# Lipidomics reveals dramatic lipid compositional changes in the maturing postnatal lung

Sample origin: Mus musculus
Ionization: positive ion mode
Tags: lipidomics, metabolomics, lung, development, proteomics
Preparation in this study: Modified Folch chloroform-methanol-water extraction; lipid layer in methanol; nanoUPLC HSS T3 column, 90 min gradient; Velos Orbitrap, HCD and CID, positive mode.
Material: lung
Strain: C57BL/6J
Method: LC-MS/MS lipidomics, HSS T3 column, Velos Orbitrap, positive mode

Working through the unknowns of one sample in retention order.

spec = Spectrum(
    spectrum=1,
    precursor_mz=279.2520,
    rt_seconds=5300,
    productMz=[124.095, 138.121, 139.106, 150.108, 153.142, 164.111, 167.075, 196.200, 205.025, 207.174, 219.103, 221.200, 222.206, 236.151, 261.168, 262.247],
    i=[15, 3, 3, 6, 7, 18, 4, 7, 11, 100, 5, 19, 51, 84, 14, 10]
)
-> Ion formula probably C16H31N4+. This scan alone may not settle the call. Much of the strong signal is not assigned to this ion.

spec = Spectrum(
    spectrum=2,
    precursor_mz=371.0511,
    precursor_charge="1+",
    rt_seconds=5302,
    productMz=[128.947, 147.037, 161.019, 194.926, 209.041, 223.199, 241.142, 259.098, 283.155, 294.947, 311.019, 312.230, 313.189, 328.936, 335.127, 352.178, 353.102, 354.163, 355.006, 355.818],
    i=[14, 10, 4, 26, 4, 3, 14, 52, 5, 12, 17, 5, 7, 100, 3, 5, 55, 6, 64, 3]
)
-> Likely metal adduct ion. This scan alone may not settle the call. Confidence 0.76.

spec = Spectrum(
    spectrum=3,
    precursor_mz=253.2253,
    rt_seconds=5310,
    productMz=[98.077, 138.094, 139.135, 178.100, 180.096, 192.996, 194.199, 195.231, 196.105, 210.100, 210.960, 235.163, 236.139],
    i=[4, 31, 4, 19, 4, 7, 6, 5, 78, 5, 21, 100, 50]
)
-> Ion formula C15H29N2O+; adduct and structure open. This scan alone may not settle the call. Much of the strong signal is not assigned to this ion.

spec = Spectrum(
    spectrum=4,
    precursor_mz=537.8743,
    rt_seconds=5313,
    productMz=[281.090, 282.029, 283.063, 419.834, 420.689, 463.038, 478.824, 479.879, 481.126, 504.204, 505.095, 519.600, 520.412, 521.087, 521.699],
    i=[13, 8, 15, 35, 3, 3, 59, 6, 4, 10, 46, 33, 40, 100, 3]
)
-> Likely inorganic or metal-containing ion. This scan alone may not settle the call. Confidence 0.78.

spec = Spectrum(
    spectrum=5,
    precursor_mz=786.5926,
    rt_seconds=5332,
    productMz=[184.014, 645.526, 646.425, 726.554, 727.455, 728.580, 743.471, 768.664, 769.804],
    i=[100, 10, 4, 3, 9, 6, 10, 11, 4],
    label=["C7H7NO3P+", "", "", "", "", "", "", "", ""]
)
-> Ion formula probably C44H85NO8P+. Likely class: Glycerophospholipids. Confidence 0.77.

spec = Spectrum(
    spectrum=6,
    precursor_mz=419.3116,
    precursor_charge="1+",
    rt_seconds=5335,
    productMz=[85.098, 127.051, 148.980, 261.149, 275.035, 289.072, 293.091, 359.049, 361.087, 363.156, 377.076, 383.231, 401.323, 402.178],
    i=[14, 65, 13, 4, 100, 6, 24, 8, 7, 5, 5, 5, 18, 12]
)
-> Ion formula probably C26H43O4+. This scan alone may not settle the call. Much of the strong signal is not assigned to this ion.

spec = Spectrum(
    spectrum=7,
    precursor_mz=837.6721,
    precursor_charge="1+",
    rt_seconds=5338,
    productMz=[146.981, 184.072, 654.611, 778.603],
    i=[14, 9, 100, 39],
    label=["C2H5NaO4P+", "", "C42H81NNaO2+", "C44H86NNaO6P+"]
)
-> Probably SM 42:1;O2, C47H95N2O6P, as [M+Na]+. Confidence 0.82.

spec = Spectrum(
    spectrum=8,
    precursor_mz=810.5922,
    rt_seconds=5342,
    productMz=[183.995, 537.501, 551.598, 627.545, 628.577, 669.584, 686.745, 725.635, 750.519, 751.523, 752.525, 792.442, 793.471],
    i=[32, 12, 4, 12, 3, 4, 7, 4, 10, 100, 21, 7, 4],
    label=["", "C38H65O+", "", "", "", "", "", "", "", "C43H76O8P+", "", "", ""]
)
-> Ion formula probably C46H85NO8P+. This scan alone may not settle the call. Confidence 0.73.

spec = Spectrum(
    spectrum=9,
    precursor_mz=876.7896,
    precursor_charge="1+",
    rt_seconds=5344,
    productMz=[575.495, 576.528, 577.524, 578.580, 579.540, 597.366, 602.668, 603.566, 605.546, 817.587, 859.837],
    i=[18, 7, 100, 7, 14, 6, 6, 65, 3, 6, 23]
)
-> Ion formula C55H106NO6+; adduct and structure open. This scan alone may not settle the call.

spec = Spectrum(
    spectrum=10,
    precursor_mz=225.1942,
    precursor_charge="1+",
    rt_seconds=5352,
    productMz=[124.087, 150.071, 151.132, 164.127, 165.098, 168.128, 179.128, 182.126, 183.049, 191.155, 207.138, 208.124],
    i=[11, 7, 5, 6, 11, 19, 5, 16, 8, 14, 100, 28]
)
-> Ion formula probably C13H25N2O+. Much of the strong signal is not assigned to this ion.

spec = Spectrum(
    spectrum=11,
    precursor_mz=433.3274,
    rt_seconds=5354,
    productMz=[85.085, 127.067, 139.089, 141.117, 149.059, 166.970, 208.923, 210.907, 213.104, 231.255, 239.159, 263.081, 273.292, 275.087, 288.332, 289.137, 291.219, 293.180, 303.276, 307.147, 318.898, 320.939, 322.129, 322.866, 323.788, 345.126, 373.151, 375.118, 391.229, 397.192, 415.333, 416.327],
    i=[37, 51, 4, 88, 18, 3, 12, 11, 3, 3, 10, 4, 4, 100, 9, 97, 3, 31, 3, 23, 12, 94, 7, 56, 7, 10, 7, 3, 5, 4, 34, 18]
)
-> Ion formula probably C27H45O4+. Much of the strong signal is not assigned to this ion.

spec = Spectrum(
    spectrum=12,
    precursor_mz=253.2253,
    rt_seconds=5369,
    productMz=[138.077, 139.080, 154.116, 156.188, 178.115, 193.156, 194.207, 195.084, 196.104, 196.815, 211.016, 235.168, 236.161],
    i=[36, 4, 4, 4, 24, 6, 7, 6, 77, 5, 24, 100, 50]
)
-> Ion formula C15H29N2O+; adduct and structure open. This scan alone may not settle the call. Much of the strong signal is not assigned to this ion.

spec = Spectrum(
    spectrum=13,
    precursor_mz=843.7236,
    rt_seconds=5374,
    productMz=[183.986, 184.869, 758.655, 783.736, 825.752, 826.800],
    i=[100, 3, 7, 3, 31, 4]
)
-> Ion formula probably C49H100N2O6P+.

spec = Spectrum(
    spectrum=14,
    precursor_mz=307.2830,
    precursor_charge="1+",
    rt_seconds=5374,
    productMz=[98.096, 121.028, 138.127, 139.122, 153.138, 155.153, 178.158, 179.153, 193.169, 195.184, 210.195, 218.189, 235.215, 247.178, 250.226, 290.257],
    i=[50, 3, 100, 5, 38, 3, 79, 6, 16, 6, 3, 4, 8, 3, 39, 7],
    label=["C6H12N+", "", "C9H16N+", "C8H15N2+", "C9H17N2+", "", "C12H20N+", "C11H19N2+", "C12H21N2+", "C12H23N2+", "", "C15H24N+", "C15H27N2+", "", "C15H28N3+", "C18H32N3+"]
)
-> Tentatively CCC1CC(=NN=C2CC(C)(C)NC(C)(C)C2)CC(C)(C)N1 or a related isomer (C18H34N4, [M+H]+). Confidence 0.51.
Possible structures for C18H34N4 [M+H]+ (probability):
  CC1(C)CC(=NN=C2CC(C)(C)NC(C)(C)C2)CC(C)(C)N1, p=22%
  CCC1CC(=NN=C2CC(C)(C)NC(C)(C)C2)CC(C)(C)N1, p=9%
  other, p=69%

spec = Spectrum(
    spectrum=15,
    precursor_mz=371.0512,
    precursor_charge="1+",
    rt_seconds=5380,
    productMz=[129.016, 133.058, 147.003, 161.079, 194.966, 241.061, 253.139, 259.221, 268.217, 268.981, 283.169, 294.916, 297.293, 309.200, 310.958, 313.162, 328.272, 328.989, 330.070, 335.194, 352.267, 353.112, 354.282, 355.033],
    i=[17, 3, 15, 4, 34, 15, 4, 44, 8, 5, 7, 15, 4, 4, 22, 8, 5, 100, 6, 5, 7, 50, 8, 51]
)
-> Likely metal adduct ion. This scan alone may not settle the call. Confidence 0.76.

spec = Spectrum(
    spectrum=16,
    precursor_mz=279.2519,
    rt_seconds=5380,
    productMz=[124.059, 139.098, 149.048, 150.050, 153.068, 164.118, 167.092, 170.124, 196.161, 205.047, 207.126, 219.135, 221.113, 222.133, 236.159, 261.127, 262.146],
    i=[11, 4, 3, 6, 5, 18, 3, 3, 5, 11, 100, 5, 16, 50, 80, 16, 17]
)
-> Ion formula probably C16H31N4+. This scan alone may not settle the call. Much of the strong signal is not assigned to this ion.
